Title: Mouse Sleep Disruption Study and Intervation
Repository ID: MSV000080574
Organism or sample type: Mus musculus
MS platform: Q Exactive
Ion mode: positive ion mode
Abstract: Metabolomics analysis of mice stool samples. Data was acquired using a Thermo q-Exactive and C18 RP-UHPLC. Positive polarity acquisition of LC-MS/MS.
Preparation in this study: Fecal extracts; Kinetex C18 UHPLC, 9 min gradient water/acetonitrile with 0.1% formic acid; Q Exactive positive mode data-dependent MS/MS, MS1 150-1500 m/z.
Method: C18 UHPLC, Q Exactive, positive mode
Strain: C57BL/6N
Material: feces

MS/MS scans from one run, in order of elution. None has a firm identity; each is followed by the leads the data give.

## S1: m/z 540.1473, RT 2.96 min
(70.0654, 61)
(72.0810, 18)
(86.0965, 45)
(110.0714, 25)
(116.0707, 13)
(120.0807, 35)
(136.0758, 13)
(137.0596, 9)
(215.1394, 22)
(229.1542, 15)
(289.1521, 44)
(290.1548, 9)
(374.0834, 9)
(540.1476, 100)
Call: Small ions: 120.0807 C8H10N+, 116.0707 C5H10NO2+, 86.0965 C5H12N+, 72.0810 C4H10N+, 70.0654 C4H8N+. Commonly read as 120.0807 (phenylalanine immonium), 86.0965 (leucine or isoleucine immonium), 70.0654 (proline immonium), though other structures fit.

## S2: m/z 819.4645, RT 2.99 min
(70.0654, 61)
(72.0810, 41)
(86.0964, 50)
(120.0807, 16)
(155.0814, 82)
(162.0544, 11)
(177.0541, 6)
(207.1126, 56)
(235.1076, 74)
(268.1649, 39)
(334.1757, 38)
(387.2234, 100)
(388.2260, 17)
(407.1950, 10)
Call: Small ions: 120.0807 C8H10N+, 86.0964 C5H12N+, 72.0810 C4H10N+, 70.0654 C4H8N+. Commonly read as 120.0807 (phenylalanine immonium), 86.0964 (leucine or isoleucine immonium), 70.0654 (proline immonium), though other structures fit.

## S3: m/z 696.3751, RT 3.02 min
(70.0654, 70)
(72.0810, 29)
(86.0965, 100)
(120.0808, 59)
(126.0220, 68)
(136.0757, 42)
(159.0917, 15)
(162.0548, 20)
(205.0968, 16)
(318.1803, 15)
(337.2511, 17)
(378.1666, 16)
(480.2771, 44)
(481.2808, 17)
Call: Small ions: 159.0917 C10H11N2+, 120.0808 C8H10N+, 86.0965 C5H12N+, 72.0810 C4H10N+, 70.0654 C4H8N+. Commonly read as 159.0917 (tryptophan immonium), 120.0808 (phenylalanine immonium), 86.0965 (leucine or isoleucine immonium), though other structures fit.

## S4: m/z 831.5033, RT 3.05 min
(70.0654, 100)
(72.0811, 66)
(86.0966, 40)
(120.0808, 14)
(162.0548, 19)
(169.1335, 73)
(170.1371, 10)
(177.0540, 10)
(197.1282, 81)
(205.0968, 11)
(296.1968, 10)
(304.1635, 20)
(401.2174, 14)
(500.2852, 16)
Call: Small ions: 120.0808 C8H10N+, 86.0966 C5H12N+, 72.0811 C4H10N+, 70.0654 C4H8N+. Commonly read as 86.0966 (leucine or isoleucine immonium), 70.0654 (proline immonium), though other structures fit.

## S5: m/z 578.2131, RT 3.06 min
(70.0654, 14) [C4H8N+]
(86.0964, 43) [C5H12N+]
(120.0808, 19) [C8H10N+]
(150.0549, 42) [C8H8NO2+]
(151.0391, 16) [C8H7O3+]
(151.0631, 17) [C8H9NO2+•]
(152.0706, 15) [C8H10NO2+]
(192.0654, 100) [C10H10NO3+]
(193.0729, 45) [C10H11NO3+•]
(194.0805, 17) [C10H12NO3+]
(206.0811, 27) [C11H12NO3+]
(312.0854, 12) [C17H14NO5+]
(326.1017, 13) [C18H16NO5+]
(328.1166, 18) [C18H18NO5+]
Call: [M+H]+ of C30H31N3O9; a weak lead is CC(=O)NCCc1ccc2c(c1)OC(c1ccc3c(c1)OC(NC(C)=O)C(c1ccc(O)c(O)c1)O3)C(NC(C)=O)O2 or something close to it. (p = 0.51).
Structure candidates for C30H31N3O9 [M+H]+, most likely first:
  CC(=O)NCCc1ccc2c(c1)OC(NC(C)=O)C(c1ccc3c(c1)OC(NC(C)=O)C(c1ccc(O)c(O)c1)O3)O2 (0.11)
  CC(=O)NCCc1ccc2c(c1)OC(c1ccc3c(c1)OC(NC(C)=O)C(c1ccc(O)c(O)c1)O3)C(NC(C)=O)O2 (0.11)
  CC(=O)NCCc1ccc2c(c1)OC(c1ccc3c(c1)OC(c1ccc(O)c(O)c1)C(NC(C)=O)O3)C(NC(C)=O)O2 (0.11)
  CC(=O)NCCc1ccc2c(c1)OC(NC(C)=O)C(c1ccc3c(c1)OC(c1ccc(O)c(O)c1)C(NC(C)=O)O3)O2 (0.10)
  other (0.57)

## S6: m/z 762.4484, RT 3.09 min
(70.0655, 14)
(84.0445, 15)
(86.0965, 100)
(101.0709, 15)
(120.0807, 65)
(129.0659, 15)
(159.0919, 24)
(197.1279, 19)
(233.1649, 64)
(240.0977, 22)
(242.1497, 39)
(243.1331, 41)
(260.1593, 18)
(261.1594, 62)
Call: Small ions: 120.0807 C8H10N+, 101.0709 C4H9N2O+, 86.0965 C5H12N+, 84.0445 C4H6NO+, 70.0655 C4H8N+. Commonly read as 120.0807 (phenylalanine immonium), 86.0965 (leucine or isoleucine immonium), 84.0445 (glutamate or glutamine fragment), though other structures fit.

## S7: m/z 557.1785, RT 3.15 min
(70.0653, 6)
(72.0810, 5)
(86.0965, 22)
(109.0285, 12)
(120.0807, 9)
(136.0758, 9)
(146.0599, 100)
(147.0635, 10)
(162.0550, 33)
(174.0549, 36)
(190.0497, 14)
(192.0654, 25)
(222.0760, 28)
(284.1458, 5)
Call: Small ions: 120.0807 C8H10N+, 86.0965 C5H12N+, 70.0653 C4H8N+. Commonly read as 86.0965 (leucine or isoleucine immonium), though other structures fit.

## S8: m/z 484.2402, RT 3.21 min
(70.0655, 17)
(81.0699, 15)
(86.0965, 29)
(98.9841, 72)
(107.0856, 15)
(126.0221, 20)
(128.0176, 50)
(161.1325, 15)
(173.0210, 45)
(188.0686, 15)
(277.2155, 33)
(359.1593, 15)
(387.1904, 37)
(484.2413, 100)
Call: Small ions: 161.1325 C12H17+, 107.0856 C8H11+, 86.0965 C5H12N+, 81.0699 C6H9+, 70.0655 C4H8N+. Commonly read as 86.0965 (leucine or isoleucine immonium), 70.0655 (proline immonium), though other structures fit.

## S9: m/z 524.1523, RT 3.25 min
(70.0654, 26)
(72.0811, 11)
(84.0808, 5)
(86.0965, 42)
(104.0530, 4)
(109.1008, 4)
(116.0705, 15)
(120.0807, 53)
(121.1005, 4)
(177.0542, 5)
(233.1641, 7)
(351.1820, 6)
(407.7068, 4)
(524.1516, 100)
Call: Small ions: 121.1005 C9H13+, 120.0807 C8H10N+, 116.0705 C5H10NO2+, 109.1008 C8H13+, 86.0965 C5H12N+, 84.0808 C5H10N+, 72.0811 C4H10N+, 70.0654 C4H8N+. Commonly read as 120.0807 (phenylalanine immonium), 86.0965 (leucine or isoleucine immonium), 70.0654 (proline immonium), though other structures fit.

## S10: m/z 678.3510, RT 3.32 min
(126.0219, 55) [C2H8NO3S+]
(159.1169, 8) [C12H15+]
(199.1480, 10) [C15H19+]
(208.0636, 15) [C7H14NO4S+]
(209.1324, 18) [C16H17+]
(213.1638, 9) [C16H21+]
(227.1432, 19) [C16H19O+]
(227.1780, 8) [C17H23+]
(319.2417, 28) [C24H31+]
(337.2520, 52) [C24H33O+]
(338.2550, 14)
(462.2670, 100) [C22H40NO9+]
(463.2703, 32)
(480.2764, 17)
Call: [M+H]+ of C32H55NO12S; a weak lead is CC(CCC(=O)NCCS(=O)(=O)O)C1CCC2C3C(O)CC4CC(OC5OC(CO)C(O)C(O)C5O)CCC4(C)C3CC(O)C12C or something close to it. (p = 0.52).
Structure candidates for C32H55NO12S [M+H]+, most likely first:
  CC(CCC(=O)NCCS(=O)(=O)O)C1CCC2C3C(O)CC4CC(OC5OC(CO)C(O)C(O)C5O)CCC4(C)C3CC(O)C12C (0.43)
  other (0.57)

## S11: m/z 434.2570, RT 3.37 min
(81.0699, 38) [C6H9+]
(88.0395, 40) [C3H6NO2+]
(93.0699, 51) [C7H9+]
(95.0855, 39) [C7H11+]
(118.0863, 59) [C5H12NO2+]
(121.1011, 40) [C9H13+]
(122.0270, 51) [C3H8NO2S+]
(147.1169, 33) [C11H15+]
(204.1049, 29) [C9H18NO2S+]
(244.1369, 30) [C12H22NO2S+]
(277.2160, 73) [C18H29O2+]
(316.1570, 41) [C15H26NO4S+]
(398.2361, 100) [C21H36NO4S+]
(416.2463, 51) [C21H38NO5S+]
Call: Tentative composition C21H40NO6S+. (p = 0.79)

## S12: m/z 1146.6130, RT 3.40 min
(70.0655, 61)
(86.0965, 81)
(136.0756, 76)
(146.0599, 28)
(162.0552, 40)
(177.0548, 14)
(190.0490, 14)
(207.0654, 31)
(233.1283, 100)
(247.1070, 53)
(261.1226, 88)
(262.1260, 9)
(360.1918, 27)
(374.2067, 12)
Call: Small ions: 86.0965 C5H12N+, 70.0655 C4H8N+. Commonly read as 86.0965 (leucine or isoleucine immonium), 70.0655 (proline immonium), though other structures fit.

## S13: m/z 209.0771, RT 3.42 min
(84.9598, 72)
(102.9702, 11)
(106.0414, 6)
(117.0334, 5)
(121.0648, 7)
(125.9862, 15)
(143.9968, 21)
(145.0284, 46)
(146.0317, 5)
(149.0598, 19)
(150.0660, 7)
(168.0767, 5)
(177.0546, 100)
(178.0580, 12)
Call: Composition C6H13N2O6+; not identified further. Possibly formed in the source. Much of the strong signal is not assigned to this ion.

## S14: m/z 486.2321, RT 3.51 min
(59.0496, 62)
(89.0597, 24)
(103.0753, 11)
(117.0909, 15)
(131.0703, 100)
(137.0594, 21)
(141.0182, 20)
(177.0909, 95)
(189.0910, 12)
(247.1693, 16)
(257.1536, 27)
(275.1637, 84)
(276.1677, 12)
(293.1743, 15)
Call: Ranked ion formulas (unconfirmed): C23H36NO10+ 0.56. Under C23H36NO10+: fragment formulas: 293.1743 C17H25O4+, 275.1637 C17H23O3+, 257.1536 C17H21O2+, 247.1693 C16H23O2+, 189.0910 C12H13O2+, 177.0909 C11H13O2+, 141.0182 C6H5O4+, 137.0594 C8H9O2+, 131.0703 C6H11O3+, 117.0909 C6H13O2+, 103.0753 C5H11O2+, 89.0597 C4H9O2+, 59.0496 C3H7O+.

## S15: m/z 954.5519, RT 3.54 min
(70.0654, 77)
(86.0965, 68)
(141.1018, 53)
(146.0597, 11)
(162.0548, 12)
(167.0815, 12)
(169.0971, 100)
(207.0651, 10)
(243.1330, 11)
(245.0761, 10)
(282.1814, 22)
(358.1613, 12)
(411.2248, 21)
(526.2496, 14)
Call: Small ions: 86.0965 C5H12N+, 70.0654 C4H8N+. Commonly read as 86.0965 (leucine or isoleucine immonium), 70.0654 (proline immonium), though other structures fit.

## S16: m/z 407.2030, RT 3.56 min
(84.0809, 79) [C5H10N+]
(95.0855, 19) [C7H11+]
(123.0803, 100) [C8H11O+]
(129.1021, 26) [C6H13N2O+]
(171.0838, 59) [C9H15OS+]
(189.1233, 27) [C8H17N2O3+]
(213.1638, 13) [C16H21+]
(219.0872, 88) [C10H19OS2+]
(254.1568, 42) [C14H24NOS+]
(302.1601, 12) [C15H28NOS2+]
(353.2475, 27)
(359.1998, 25) [C17H31N2O4S+]
(371.2578, 26)
(407.2016, 15) [C18H35N2O4S2+ precursor]
Call: Ion C18H35N2O4S2+, likely [M+H]+ of C18H34N2O4S2; structure open. (p = 0.75)

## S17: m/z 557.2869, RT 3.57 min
(70.0654, 20) [C4H8N+]
(85.0285, 16) [C4H5O2+]
(86.0964, 20) [C5H12N+]
(116.0706, 71) [C5H10NO2+]
(120.0810, 27) [C8H10N+]
(148.0038, 100)
(154.0859, 34) [C8H12NO2+]
(177.0542, 17) [C10H9O3+]
(181.0972, 26) [C9H13N2O2+]
(227.1032, 53)
(263.1384, 30) [C14H19N2O3+]
(267.1703, 27)
(295.1641, 29)
(557.2900, 32) [C25H46N2NaO8S+ precursor]
Call: Ion C25H46N2NaO8S+, likely [M+Na]+ of C25H46N2O8S; structure open. This ion alone may not settle the call. (p = 0.71)

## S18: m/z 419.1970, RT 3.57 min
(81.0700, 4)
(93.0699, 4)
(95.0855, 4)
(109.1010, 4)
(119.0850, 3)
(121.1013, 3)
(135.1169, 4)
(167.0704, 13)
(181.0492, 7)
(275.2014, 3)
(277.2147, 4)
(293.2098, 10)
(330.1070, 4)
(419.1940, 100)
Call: Small ions: 135.1169 C10H15+, 121.1013 C9H13+, 119.0850 C9H11+, 109.1010 C8H13+, 95.0855 C7H11+, 93.0699 C7H9+, 81.0700 C6H9+.

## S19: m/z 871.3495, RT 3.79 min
(70.0653, 11) [C4H8N+]
(86.0966, 21) [C5H12N+]
(109.0278, 9) [C6H5O2+]
(120.0809, 12) [C8H10N+]
(159.0918, 100) [C10H11N2+]
(162.0550, 9) [C9H8NO2+]
(167.0704, 26) [C9H11O3+]
(175.0902, 8)
(177.0545, 13) [C10H9O3+]
(184.2204, 7)
(191.0695, 7) [C11H11O3+]
(207.0647, 7)
(389.1662, 7)
(871.3399, 8)
Call: Tentative composition C47H52N4NaO11+. This ion alone may not settle the call. (p = 0.71)

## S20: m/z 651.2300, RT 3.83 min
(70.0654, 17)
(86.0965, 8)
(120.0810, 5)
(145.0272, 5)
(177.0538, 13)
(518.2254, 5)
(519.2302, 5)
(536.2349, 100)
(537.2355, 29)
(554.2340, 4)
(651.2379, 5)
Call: Small ions: 86.0965 C5H12N+, 70.0654 C4H8N+. Commonly read as 70.0654 (proline immonium), though other structures fit.

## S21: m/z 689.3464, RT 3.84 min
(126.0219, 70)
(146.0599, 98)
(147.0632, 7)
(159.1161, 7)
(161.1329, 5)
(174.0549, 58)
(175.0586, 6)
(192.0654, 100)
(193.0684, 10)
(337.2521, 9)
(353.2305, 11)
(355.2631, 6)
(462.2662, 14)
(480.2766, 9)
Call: Small ions: 161.1329 C12H17+, 159.1161 C12H15+.

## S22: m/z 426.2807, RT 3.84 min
(60.0812, 33) [C3H10N+]
(85.0285, 100) [C4H5O2+]
(93.0701, 14) [C7H9+]
(95.0854, 16) [C7H11+]
(107.0856, 14) [C8H11+]
(121.1015, 14) [C9H13+]
(131.0854, 16) [C10H11+]
(135.0806, 15) [C9H11O+]
(145.0283, 17) [C9H5O2+]
(147.0439, 22) [C9H7O2+]
(149.0961, 28) [C10H13O+]
(177.0546, 47) [C10H9O3+]
(247.1702, 14) [C16H23O2+]
(355.2613, 15)
Call: Likely the lipid CAR 16:3;O2 (C23H39NO6, [M+H]+). (p = 0.83)

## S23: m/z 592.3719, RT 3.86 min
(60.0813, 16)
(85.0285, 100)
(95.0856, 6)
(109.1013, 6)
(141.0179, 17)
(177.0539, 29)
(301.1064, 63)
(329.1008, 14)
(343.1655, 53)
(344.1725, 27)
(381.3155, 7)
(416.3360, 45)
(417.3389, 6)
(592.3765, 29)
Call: Small ions: 109.1013 C8H13+, 95.0856 C7H11+, 85.0285 C4H5O2+, 60.0813 C3H10N+. Commonly read as 85.0285 (the acylcarnitine marker), though other structures fit.

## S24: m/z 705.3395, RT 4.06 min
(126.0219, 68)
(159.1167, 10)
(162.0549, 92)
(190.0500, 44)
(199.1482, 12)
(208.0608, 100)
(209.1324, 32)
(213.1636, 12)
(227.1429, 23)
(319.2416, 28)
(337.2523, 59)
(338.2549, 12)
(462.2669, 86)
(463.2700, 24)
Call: Small ions: 159.1167 C12H15+.

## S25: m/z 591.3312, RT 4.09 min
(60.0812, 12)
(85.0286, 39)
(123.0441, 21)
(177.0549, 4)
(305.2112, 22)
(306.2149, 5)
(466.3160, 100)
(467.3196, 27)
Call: Small ions: 85.0286 C4H5O2+, 60.0812 C3H10N+. Commonly read as 85.0286 (the acylcarnitine marker), though other structures fit.

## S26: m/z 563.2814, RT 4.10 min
(159.1163, 11) [C12H15+]
(213.1635, 11) [C16H21+]
(411.2898, 36) [C27H39O3+]
(412.2945, 12)
(413.3055, 66)
(422.2052, 22)
(429.2989, 100)
(430.3028, 33)
(431.3137, 28) [C26H40N4Na+]
(482.3461, 24)
(483.3525, 22)
(519.2574, 80)
(520.2612, 29)
(563.2736, 11)
Call: Tentative composition C29H40N4NaO6+. This ion alone may not settle the call. (p = 0.70)

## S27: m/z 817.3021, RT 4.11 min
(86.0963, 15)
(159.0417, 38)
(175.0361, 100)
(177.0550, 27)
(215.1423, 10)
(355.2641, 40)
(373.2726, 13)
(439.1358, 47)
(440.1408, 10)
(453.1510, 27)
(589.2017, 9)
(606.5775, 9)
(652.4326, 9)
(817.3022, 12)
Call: Small ions: 86.0963 C5H12N+. Commonly read as 86.0963 (leucine or isoleucine immonium), though other structures fit.

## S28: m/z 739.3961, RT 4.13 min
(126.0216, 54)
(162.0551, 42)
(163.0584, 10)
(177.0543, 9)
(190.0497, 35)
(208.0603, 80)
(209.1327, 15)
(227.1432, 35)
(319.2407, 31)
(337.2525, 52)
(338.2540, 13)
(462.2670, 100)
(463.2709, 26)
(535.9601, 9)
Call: No annotation.

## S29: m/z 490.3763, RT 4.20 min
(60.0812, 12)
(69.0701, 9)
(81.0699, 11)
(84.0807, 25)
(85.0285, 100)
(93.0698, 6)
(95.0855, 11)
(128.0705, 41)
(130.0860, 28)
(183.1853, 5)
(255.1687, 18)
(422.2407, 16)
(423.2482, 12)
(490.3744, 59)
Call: Small ions: 95.0855 C7H11+, 93.0698 C7H9+, 85.0285 C4H5O2+, 84.0807 C5H10N+, 81.0699 C6H9+, 69.0701 C5H9+, 60.0812 C3H10N+. Commonly read as 85.0285 (the acylcarnitine marker), 84.0807 (lysine or pipecolate immonium), though other structures fit.
